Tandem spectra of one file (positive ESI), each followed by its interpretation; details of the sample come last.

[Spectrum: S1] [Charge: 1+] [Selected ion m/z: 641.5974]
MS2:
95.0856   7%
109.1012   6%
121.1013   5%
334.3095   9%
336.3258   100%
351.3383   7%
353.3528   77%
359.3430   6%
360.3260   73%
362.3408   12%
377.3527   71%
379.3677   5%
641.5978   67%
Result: Best ion formula, uncertain: C42H77N2O2+. Confidence 0.53. Retention time: 8.8 min.
Peaks: 95.0856 C7H11+; 109.1012 C8H13+; 121.1013 C9H13+; 334.3095 C22H40NO+; 336.3258 C22H42NO+; 351.3383 C22H43N2O+; 353.3528 C22H45N2O+; 359.3430 C24H43N2+; 360.3260 C24H42NO+; 362.3408 C24H44NO+; 377.3527 C24H45N2O+; 379.3677 C24H47N2O+; 641.5978 C42H77N2O2+ (precursor)

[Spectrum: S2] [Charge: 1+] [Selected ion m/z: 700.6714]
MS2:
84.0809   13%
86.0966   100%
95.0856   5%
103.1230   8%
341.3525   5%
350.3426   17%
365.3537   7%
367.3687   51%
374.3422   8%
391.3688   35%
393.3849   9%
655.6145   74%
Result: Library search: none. Ranked ion formulas (unconfirmed): C45H86N3O2+ (100% of fragment height). Precursor loses C2H7N to 655.6145. Low-mass fragments fit 103.1230 C5H15N2+, 86.0966 C5H12N+, 84.0809 C5H10N+. Often a marker: 86.0966 (leucine or isoleucine immonium); isomers are possible. Retention time: 8.9 min.

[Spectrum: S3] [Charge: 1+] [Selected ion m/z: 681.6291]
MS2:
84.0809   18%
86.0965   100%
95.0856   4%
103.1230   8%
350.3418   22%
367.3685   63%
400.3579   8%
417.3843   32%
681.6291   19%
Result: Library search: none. Ranked ion formulas (unconfirmed): C45H81N2O2+ (100% of fragment height). If C45H81N2O2+: assigned ions: 417.3843 C27H49N2O+, 400.3579 C27H46NO+, 367.3685 C23H47N2O+, 350.3418 C23H44NO+, 103.1230 C5H15N2+, 95.0856 C7H11+, 86.0965 C5H12N+, 84.0809 C5H10N+. Retention time: 8.9 min.

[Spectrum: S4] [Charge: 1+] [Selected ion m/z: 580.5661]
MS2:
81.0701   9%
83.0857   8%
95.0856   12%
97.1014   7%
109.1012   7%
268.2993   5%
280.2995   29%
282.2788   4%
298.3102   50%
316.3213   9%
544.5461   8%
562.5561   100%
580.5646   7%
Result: A weak lead: Cer 37:1;O2, C37H73NO3, [M+H]+. Confidence 0.62. Retention time: 9.1 min.
Peaks: 81.0701 C6H9+; 83.0857 C6H11+; 95.0856 C7H11+; 97.1014 C7H13+; 109.1012 C8H13+; 268.2993 C18H38N+; 280.2995 C19H38N+; 282.2788 C18H36NO+; 298.3102 C19H40NO+; 316.3213 C19H42NO2+; 544.5461 C37H70NO+ (2 H2O lost); 562.5561 C37H72NO2+ (H2O lost); 580.5646 C37H74NO3+ (precursor)

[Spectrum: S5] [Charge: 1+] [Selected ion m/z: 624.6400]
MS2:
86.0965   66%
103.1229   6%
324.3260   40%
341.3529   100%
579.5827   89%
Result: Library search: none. Ranked ion formulas (unconfirmed): C39H82N3O2+ (97% of fragment height). Precursor loses C2H7N to 579.5827. Low-mass fragments fit 103.1229 C5H15N2+, 86.0965 C5H12N+. Often a marker: 86.0965 (leucine or isoleucine immonium); isomers are possible. Retention time: 9.2 min.

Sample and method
Sample origin: Homo sapiens
Instrument: Q Exactive
Sample: material: tooth powder; extract: methanol-water (1:1); clinical group: no disease reported; method: C18 reverse phase, ESI positive, Q Exactive
Title: phase2 1000 teeth
